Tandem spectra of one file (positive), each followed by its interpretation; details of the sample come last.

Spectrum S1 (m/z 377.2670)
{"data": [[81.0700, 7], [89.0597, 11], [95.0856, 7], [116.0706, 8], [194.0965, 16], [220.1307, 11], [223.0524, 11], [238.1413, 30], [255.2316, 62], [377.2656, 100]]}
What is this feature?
The ion is C21H38NaO4+. This ion alone may not settle the call. Elutes at 7.1 min.

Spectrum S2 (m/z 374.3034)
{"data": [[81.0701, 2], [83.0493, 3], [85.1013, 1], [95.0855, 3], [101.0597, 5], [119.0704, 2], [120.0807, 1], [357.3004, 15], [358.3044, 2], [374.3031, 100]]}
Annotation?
Ion formula probably C24H40NO2+. This scan alone may not settle the call. Elutes at 7.0 min.

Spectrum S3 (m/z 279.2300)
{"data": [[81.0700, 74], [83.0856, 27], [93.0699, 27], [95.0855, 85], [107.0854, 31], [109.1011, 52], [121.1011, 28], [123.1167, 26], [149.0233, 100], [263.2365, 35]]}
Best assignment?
The ion is C18H31O2+. Likely class: Fatty Acyls. Elutes at 7.0 min.
Peaks: 81.0700 C6H9+; 83.0856 C6H11+; 93.0699 C7H9+; 95.0855 C7H11+; 107.0854 C8H11+; 109.1011 C8H13+

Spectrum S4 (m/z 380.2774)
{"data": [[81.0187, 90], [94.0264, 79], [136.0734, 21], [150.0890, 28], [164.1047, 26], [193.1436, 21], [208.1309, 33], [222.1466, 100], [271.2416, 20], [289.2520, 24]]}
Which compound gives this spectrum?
Likely formula C20H39NO4 ([M+Na]+, ion C20H39NNaO4+). Elutes at 7.2 min.
Peaks: 81.0187 CH5O4+; 94.0264 C3H5NNaO+; 136.0734 C6H11NNaO+; 150.0890 C7H13NNaO+; 164.1047 C8H15NNaO+; 193.1436 C9H21O4+; 208.1309 C10H19NNaO2+; 222.1466 C11H21NNaO2+; 289.2520 C20H33O+ loss of H6NNaO3

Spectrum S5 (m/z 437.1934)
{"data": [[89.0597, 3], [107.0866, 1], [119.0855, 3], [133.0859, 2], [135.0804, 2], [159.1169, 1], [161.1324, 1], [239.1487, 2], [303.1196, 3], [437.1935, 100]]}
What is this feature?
Ion formula probably C24H30NaO6+. This ion alone may not settle the call. Elutes at 7.1 min.
Peaks: 119.0855 C9H11+; 135.0804 C9H11O+; 159.1169 C12H15+; 161.1324 C12H17+; 239.1487 C10H23O6+; 303.1196 C15H20NaO5+; 437.1935 precursor

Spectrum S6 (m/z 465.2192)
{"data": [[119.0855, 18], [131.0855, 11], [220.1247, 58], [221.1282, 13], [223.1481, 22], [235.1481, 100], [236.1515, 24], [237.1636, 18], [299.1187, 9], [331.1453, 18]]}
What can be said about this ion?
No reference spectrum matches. Candidate ion formulas, none certain: C18H33N4O10+ (93% of fragment height). Small ions: 131.0855 C10H11+, 119.0855 C9H11+. Elutes at 7.2 min.

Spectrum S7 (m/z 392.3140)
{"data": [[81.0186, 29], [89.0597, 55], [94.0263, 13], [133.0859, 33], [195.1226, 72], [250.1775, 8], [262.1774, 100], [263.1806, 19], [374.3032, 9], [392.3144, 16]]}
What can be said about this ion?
Ion formula probably C22H43NNaO3+. Elutes at 6.9 min.
Peaks: 94.0263 C3H5NNaO+; 250.1775 C13H25NNaO2+; 262.1774 C14H25NNaO2+; 374.3032 C22H41NNaO2+ loss of H2O; 392.3144 precursor

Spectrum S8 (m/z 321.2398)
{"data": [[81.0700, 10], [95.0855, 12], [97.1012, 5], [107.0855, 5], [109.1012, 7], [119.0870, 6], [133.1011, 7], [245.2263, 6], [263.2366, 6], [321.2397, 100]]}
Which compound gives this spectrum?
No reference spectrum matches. Formula: undetermined. Small ions: 109.1012 C8H13+, 107.0855 C8H11+, 97.1012 C7H13+, 95.0855 C7H11+, 81.0700 C6H9+. Elutes at 6.9 min.

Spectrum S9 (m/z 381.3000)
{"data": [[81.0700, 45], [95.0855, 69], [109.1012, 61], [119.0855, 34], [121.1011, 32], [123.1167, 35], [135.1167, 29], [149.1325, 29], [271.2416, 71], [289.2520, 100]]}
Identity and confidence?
Likely formula C23H40O4 ([M+H]+, ion C23H41O4+). Likely class: Glycerolipids. Elutes at 6.9 min.
Peaks: 81.0700 C6H9+; 95.0855 C7H11+; 109.1012 C8H13+; 119.0855 C9H11+; 149.1325 C11H17+; 271.2416 C20H31+; 289.2520 C20H33O+ loss of C3H8O3

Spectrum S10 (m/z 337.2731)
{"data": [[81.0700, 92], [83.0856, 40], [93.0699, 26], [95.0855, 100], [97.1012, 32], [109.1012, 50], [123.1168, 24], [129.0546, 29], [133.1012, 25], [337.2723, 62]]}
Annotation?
Tentatively the lipid MG 18:2 (C21H38O4, [M+H-H2O]+). Elutes at 7.0 min.
Peaks: 81.0700 C6H9+; 83.0856 C6H11+; 93.0699 C7H9+; 95.0855 C7H11+; 97.1012 C7H13+; 109.1012 C8H13+; 129.0546 C6H9O3+; 133.1012 C10H13+; 337.2723 precursor

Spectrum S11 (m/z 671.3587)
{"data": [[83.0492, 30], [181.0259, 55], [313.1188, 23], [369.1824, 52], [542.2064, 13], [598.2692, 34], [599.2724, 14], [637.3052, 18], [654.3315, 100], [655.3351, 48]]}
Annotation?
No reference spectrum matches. Formula: undetermined. Losses from the precursor: NH3 to 654.3315. Small ions: 83.0492 C5H7O+. Elutes at 7.0 min.

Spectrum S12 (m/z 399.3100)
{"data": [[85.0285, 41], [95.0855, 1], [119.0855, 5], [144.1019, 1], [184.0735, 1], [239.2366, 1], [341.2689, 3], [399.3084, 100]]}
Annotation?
Ion formula probably C23H43O5+. This ion alone may not settle the call. Elutes at 6.9 min.
Peaks: 85.0285 C4H5O2+; 119.0855 C9H11+; 341.2689 C20H37O4+ loss of C3H6O; 399.3084 precursor

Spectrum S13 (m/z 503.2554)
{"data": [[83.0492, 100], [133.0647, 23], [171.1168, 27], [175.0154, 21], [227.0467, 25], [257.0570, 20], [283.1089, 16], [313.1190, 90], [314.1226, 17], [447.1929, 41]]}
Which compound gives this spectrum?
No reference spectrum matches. Formula: undetermined. Losses from the precursor: C4H8 to 447.1929. Small ions: 171.1168 C13H15+, 83.0492 C5H7O+. Elutes at 7.2 min.

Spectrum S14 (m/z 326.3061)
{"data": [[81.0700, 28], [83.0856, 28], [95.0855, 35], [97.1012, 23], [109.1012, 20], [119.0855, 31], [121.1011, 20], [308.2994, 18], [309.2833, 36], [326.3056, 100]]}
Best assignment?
The ion is C20H40NO2+. Likely class: Organonitrogen compounds. Elutes at 6.9 min.
Peaks: 81.0700 C6H9+; 83.0856 C6H11+; 95.0855 C7H11+; 97.1012 C7H13+; 109.1012 C8H13+; 119.0855 C9H11+; 326.3056 precursor

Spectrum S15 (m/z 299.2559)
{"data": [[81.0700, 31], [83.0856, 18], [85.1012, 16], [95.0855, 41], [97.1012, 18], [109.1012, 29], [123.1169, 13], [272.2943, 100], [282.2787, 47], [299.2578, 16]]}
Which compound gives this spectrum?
The ion is C18H35O3+. Elutes at 7.0 min.
Peaks: 81.0700 C6H9+; 83.0856 C6H11+; 85.1012 C6H13+; 95.0855 C7H11+; 97.1012 C7H13+; 109.1012 C8H13+; 299.2578 precursor

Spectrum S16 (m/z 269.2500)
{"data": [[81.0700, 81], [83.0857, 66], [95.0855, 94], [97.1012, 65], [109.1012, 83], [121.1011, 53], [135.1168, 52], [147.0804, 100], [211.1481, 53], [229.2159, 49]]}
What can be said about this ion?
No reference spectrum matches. Formula: undetermined. Elutes at 7.1 min.

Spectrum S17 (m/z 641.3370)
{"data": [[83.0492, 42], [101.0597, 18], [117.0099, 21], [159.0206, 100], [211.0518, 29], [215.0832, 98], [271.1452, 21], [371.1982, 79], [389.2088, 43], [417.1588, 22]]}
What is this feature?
Likely formula C33H54O8P2 ([M+H]+, ion C33H55O8P2+). Likely class: Benzene and substituted derivatives. Elutes at 7.2 min.
Candidates for C33H54O8P2 [M+H]+, with the chance of each: CC(C)(C)c1ccc(OP(O)OCC(CO)(CO)COP(O)Oc2ccc(C(C)(C)C)cc2C(C)(C)C)c(C(C)(C)C)c1, p=49%; CC(C)(C)c1cccc(C(C)(C)C)c1OP(O)OCC(CO)(CO)COP(O)Oc1c(C(C)(C)C)cccc1C(C)(C)C, p=16%; none of these, p=35%
Peaks: 83.0492 C5H7O+; 101.0597 C5H9O2+; 159.0206 C6H8O3P+; 211.0518 C10H12O3P+; 215.0832 C10H16O3P+; 271.1452 C14H24O3P+; 371.1982 C19H32O5P+; 417.1588 C19H31O6P2+

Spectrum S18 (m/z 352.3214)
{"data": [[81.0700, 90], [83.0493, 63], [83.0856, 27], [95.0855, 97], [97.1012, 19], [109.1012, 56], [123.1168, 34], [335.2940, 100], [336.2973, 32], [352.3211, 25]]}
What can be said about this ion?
Tentatively the lipid FA 22:3 (C22H38O2, [M+NH4]+). Elutes at 7.0 min.
Peaks: 81.0700 C6H9+; 83.0493 C5H7O+; 83.0856 C6H11+; 95.0855 C7H11+; 97.1012 C7H13+; 109.1012 C8H13+; 335.2940 C22H39O2+ loss of NH3; 352.3211 precursor

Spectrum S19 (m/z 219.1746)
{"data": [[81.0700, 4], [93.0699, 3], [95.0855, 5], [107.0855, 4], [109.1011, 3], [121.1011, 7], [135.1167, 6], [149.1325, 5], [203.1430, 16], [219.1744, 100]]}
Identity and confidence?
Likely formula C15H22O ([M+H]+, ion C15H23O+). Elutes at 7.2 min.
Peaks: 81.0700 C6H9+; 93.0699 C7H9+; 95.0855 C7H11+; 107.0855 C8H11+; 109.1011 C8H13+; 149.1325 C11H17+ loss of C4H6O; 203.1430 C14H19O+ loss of CH4; 219.1744 precursor

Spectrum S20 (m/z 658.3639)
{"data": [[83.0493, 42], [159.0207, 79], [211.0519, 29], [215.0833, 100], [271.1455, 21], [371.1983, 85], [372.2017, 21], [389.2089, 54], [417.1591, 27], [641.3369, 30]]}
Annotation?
Likely formula C33H54O8P2 ([M+NH4]+, ion C33H58NO8P2+). Likely class: Benzene and substituted derivatives. Elutes at 7.2 min.
Candidates for C33H54O8P2 [M+NH4]+, with the chance of each: CC(C)(C)c1ccc(OP(O)OCC(CO)(CO)COP(O)Oc2ccc(C(C)(C)C)cc2C(C)(C)C)c(C(C)(C)C)c1, p=48%; none of these, p=52%
Peaks: 83.0493 C5H7O+; 159.0207 C6H8O3P+; 211.0519 C10H12O3P+; 215.0833 C10H16O3P+; 271.1455 C14H24O3P+; 371.1983 C19H32O5P+; 417.1591 C19H31O6P2+; 641.3369 C33H55O8P2+ loss of NH3

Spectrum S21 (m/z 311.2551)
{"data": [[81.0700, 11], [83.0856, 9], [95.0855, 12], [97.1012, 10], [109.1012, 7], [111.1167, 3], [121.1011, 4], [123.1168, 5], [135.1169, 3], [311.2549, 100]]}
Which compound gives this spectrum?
Likely formula C17H36O3 ([M+Na]+, ion C17H36NaO3+). This ion alone may not settle the call. Elutes at 7.0 min.
Peaks: 81.0700 C6H9+; 83.0856 C6H11+; 95.0855 C7H11+; 97.1012 C7H13+; 109.1012 C8H13+; 111.1167 C8H15+; 311.2549 precursor

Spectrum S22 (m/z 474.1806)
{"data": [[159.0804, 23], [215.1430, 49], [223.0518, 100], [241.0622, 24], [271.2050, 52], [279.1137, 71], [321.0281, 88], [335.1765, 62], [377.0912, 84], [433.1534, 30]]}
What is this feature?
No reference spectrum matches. Formula: undetermined. Elutes at 7.1 min.

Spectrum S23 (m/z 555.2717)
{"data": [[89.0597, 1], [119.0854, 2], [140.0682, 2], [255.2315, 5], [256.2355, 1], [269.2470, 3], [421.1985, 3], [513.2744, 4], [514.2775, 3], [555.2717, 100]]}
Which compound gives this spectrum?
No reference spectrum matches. Formula: undetermined. Small ions: 119.0854 C9H11+, 89.0597 C4H9O2+. Commonly read as 89.0597 (polyethylene glycol unit), though other structures fit. Elutes at 7.0 min.

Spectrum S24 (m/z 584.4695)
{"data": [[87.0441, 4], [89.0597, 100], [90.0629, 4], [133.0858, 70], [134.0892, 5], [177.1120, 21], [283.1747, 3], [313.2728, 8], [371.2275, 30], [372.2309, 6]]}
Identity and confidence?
[M+NH4]+ of C30H62O9; a weak lead is CCCCCCCCCCCCCCOCCOCCOCCOCCOCCOCCOCCOCCO or something close to it. Likely class: Organooxygen compounds. Elutes at 7.2 min.
Candidates for C30H62O9 [M+NH4]+, with the chance of each: CCCCCCCCCCCCCCOCCOCCOCCOCCOCCOCCOCCOCCO, p=59%; none of these, p=41%
Peaks: 89.0597 C4H9O2+; 133.0858 C6H13O3+; 177.1120 C8H17O4+; 313.2728 C19H37O3+; 371.2275 C16H35O9+

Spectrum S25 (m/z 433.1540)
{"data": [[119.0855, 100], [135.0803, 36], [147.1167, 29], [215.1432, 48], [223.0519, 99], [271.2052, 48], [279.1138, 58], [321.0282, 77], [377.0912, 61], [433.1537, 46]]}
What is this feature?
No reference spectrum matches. Formula: undetermined. Losses from the precursor: C4H8 to 377.0912. Small ions: 147.1167 C11H15+, 119.0855 C9H11+. Elutes at 7.1 min.

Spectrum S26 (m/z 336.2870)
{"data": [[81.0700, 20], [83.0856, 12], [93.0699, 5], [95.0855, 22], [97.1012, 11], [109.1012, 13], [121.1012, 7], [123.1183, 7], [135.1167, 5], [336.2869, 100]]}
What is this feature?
Likely Heptadecanoyl Ethanolamide, CCCCCCCCCCCCCCCCC(=O)NCCO or a close isomer (C19H39NO2, [M+Na]+). This ion alone may not settle the call. Elutes at 7.2 min.
Peaks: 81.0700 C6H9+; 83.0856 C6H11+; 93.0699 C7H9+; 95.0855 C7H11+; 97.1012 C7H13+; 109.1012 C8H13+; 336.2869 precursor

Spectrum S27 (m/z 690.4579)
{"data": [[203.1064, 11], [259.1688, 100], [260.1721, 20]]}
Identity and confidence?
Likely formula C39H60O9 ([M+NH4]+, ion C39H64NO9+). Likely class: Benzene and substituted derivatives. This ion alone may not settle the call. Elutes at 6.9 min.
Peaks: 203.1064 C13H15O2+; 259.1688 C17H23O2+

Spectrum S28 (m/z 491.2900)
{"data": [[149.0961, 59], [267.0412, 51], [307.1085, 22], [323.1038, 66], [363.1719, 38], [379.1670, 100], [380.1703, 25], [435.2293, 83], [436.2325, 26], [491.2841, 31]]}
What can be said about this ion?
Likely formula C28H43O5P ([M+H]+, ion C28H44O5P+). Elutes at 7.0 min.
Peaks: 149.0961 C10H13O+; 267.0412 C12H12O5P+; 307.1085 C16H20O4P+; 323.1038 C16H20O5P+; 363.1719 C20H28O4P+; 379.1670 C20H28O5P+; 435.2293 C24H36O5P+ loss of C4H8

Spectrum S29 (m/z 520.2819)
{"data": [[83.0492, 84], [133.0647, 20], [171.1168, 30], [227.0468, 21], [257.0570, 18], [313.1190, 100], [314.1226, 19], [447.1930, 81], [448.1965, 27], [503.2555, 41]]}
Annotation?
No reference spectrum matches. Formula: undetermined. Losses from the precursor: NH3 to 503.2555. Small ions: 171.1168 C13H15+, 83.0492 C5H7O+. Elutes at 7.2 min.

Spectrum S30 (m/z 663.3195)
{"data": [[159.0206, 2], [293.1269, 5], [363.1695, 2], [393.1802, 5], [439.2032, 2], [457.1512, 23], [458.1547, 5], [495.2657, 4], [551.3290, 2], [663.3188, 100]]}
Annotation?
Ion formula probably C33H54NaO8P2+. Elutes at 7.2 min.
Candidates for C33H54O8P2 [M+Na]+, with the chance of each: CC(C)(C)c1ccc(OP(O)OCC(CO)(CO)COP(O)Oc2ccc(C(C)(C)C)cc2C(C)(C)C)c(C(C)(C)C)c1, p=44%; CC(C)(C)c1cccc(C(C)(C)C)c1OP(O)OCC(CO)(CO)COP(O)Oc1c(C(C)(C)C)cccc1C(C)(C)C, p=7%; none of these, p=49%
Peaks: 457.1512 C19H32NaO7P2+; 663.3188 precursor

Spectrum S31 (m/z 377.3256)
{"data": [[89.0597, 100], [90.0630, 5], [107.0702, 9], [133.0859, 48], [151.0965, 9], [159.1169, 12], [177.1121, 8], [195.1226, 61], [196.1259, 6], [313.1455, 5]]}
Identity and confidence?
[M+H]+ of C21H44O5; a weak lead is 2-[2-[2-(2-tridecoxyethoxy)ethoxy]ethoxy]ethanol, CCCCCCCCCCCCCOCCOCCOCCOCCO or something close to it. Likely class: Organooxygen compounds. Elutes at 6.9 min.
Candidates for C21H44O5 [M+H]+, with the chance of each: 2-[2-[2-(2-tridecoxyethoxy)ethoxy]ethoxy]ethanol, CCCCCCCCCCCCCOCCOCCOCCOCCO, p=60%; none of these, p=40%
Peaks: 107.0702 C4H11O3+; 151.0965 C6H15O4+; 159.1169 C12H15+; 195.1226 C8H19O5+

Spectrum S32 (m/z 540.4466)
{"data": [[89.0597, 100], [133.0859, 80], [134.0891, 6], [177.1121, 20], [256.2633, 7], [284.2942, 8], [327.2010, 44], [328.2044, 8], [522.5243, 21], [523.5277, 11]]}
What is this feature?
[M+NH4]+ of C28H58O8; a weak lead is CCCCCCCCCCCCCCOCCOCCOCCOCCOCCOCCOCCO or something close to it. Likely class: Organooxygen compounds. Elutes at 7.2 min.
Candidates for C28H58O8 [M+NH4]+, with the chance of each: CCCCCCCCCCCCCCOCCOCCOCCOCCOCCOCCOCCO, p=57%; none of these, p=43%
Peaks: 256.2633 C16H34NO+; 284.2942 C18H38NO+; 327.2010 C14H31O8+

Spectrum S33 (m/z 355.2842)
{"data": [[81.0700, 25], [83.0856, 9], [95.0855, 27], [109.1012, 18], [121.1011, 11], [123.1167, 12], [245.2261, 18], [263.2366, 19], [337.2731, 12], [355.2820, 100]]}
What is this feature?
Likely formula C21H38O4 ([M+H]+, ion C21H39O4+). Elutes at 6.9 min.
Peaks: 81.0700 C6H9+; 83.0856 C6H11+; 95.0855 C7H11+; 109.1012 C8H13+; 245.2261 C18H29+; 263.2366 C18H31O+ loss of C3H8O3; 337.2731 C21H37O3+ loss of H2O; 355.2820 precursor

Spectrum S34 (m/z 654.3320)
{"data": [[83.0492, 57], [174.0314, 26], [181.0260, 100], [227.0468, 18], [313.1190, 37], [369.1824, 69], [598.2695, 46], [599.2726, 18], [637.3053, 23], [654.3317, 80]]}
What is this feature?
Ion formula probably C33H54NO8P2+. Elutes at 7.0 min.
Peaks: 83.0492 C5H7O+; 174.0314 C6H9NO3P+; 181.0260 C5H10O5P+; 227.0468 C10H12O4P+; 313.1190 C15H22O5P+; 369.1824 C19H30O5P+; 598.2695 C29H46NO8P2+ loss of C4H8; 637.3053 C33H51O8P2+ loss of NH3; 654.3317 precursor

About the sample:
The study covers: Homo sapiens, Propionibacterium acnes
MS platform: Q Exactive
Preparation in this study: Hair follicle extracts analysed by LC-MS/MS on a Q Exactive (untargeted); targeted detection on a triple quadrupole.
Project: hair follicles propimycin detection
Tags: skin, hair follicles, antibiotics, propimycin, cyclic peptide
